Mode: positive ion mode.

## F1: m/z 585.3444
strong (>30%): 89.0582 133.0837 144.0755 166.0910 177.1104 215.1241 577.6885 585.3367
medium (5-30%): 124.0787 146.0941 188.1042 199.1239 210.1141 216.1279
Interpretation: Best ion formula, uncertain: C27H53O13+. This scan alone may not settle the call. Much of the strong signal is not assigned to this ion. Elutes at 3.9 min.

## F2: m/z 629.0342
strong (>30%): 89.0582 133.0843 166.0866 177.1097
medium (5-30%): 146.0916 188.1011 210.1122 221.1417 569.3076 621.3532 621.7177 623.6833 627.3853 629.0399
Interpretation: Fragments with one fitting formula: 146.0916 C5H12N3O2+. Elutes at 3.9 min.

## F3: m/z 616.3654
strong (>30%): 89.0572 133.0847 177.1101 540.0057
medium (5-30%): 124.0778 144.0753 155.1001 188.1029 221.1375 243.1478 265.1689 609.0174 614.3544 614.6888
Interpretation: Best ion formula, uncertain: C26H54N3O13+. This scan alone may not settle the call. Elutes at 3.9 min.
Peak formulas, by exact mass: 265.1689 C18H21N2+; 243.1478 C15H19N2O+; 221.1375 C10H21O5+; 188.1029 C7H14N3O3+
Possible structures for C26H53N3O13 [M+H]+ (probability): [N-]=[N+]=NCCOCCOCCOCCOCCOCCOCCOCCOCCOCCOCCOCCOCCO (0.25); not listed (0.75)

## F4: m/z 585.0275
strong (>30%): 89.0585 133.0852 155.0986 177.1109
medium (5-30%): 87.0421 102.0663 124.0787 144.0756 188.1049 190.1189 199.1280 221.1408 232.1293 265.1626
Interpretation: Fragments with one fitting formula: 144.0756 C5H10N3O2+, 89.0585 C4H9O2+. Commonly read as 89.0585 (polyethylene glycol unit), though other structures fit. Elutes at 3.9 min.

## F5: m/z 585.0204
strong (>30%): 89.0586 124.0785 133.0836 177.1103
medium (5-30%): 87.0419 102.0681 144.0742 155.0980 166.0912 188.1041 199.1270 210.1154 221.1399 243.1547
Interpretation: Fragments with one fitting formula: 89.0586 C4H9O2+. Commonly read as 89.0586 (polyethylene glycol unit), though other structures fit. Elutes at 3.9 min.

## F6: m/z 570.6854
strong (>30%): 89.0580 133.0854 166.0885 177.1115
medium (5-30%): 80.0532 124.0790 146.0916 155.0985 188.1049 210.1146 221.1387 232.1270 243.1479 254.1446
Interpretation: Fragments with one fitting formula: 146.0916 C5H12N3O2+. Elutes at 3.9 min.

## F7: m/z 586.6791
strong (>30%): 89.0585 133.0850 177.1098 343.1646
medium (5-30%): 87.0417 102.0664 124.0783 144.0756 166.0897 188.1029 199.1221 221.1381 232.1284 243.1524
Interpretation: Fragments with one fitting formula: 144.0756 C5H10N3O2+, 89.0585 C4H9O2+. Commonly read as 89.0585 (polyethylene glycol unit), though other structures fit. Elutes at 3.9 min.

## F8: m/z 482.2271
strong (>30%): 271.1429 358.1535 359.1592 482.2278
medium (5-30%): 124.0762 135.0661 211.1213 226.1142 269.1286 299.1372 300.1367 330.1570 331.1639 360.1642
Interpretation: Best ion formula, uncertain: C26H32N3O6+. This scan alone may not settle the call. Elutes at 3.9 min.
Peak formulas, by exact mass: 482.2278 precursor; 359.1592 C19H23N2O5+; 331.1639 C18H23N2O4+; 330.1570 C18H22N2O4+•; 300.1367 C21H18NO+; 299.1372 C17H19N2O3+; 271.1429 C16H19N2O2+; 269.1286 C16H17N2O2+; 211.1213 C14H15N2+; 124.0762 C7H10NO+

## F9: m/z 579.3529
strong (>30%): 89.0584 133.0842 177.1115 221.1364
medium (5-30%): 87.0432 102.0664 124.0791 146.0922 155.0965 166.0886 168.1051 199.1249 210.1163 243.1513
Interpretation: Best ion formula, uncertain: C32H51O9+. This scan alone may not settle the call. Elutes at 3.9 min.

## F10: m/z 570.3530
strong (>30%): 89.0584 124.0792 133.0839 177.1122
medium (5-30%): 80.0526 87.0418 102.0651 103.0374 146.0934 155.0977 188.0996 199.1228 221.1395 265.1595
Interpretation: Best ion formula, uncertain: C30H53NO7P+. This scan alone may not settle the call. Elutes at 3.9 min.

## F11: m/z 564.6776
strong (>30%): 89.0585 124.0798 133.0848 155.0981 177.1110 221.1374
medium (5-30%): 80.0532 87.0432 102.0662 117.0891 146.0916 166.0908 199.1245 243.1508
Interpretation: Fragments with one fitting formula: 146.0916 C5H12N3O2+, 87.0432 C4H7O2+. Elutes at 3.9 min.

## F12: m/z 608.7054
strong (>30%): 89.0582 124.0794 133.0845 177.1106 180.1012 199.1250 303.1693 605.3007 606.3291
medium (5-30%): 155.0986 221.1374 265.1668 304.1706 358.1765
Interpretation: Not annotated. Elutes at 4.0 min.

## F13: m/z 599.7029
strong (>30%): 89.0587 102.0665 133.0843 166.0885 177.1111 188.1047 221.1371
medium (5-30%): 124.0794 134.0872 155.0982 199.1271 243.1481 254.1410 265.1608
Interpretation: Fragments with one fitting formula: 89.0587 C4H9O2+. Commonly read as 89.0587 (polyethylene glycol unit), though other structures fit. Elutes at 3.9 min.

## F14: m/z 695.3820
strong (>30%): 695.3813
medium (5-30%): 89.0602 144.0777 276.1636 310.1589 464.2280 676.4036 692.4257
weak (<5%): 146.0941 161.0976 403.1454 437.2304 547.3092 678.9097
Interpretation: Composition C31H60NaO15+; not identified further. Another ion of the same compound would help confirm this. Elutes at 4.0 min.

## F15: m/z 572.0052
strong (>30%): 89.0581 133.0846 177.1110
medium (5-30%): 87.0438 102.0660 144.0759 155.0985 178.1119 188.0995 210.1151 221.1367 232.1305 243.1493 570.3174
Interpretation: Fragments with one fitting formula: 144.0759 C5H10N3O2+, 87.0438 C4H7O2+. Elutes at 3.9 min.

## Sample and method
Organism or sample type: Homo sapiens
MS platform: maXis impact HD
Run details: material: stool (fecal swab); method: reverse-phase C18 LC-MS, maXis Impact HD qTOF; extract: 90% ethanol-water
Title: American Gut Phase 1 - Metabolomics
Tags: human, stool, fecal, metabolome
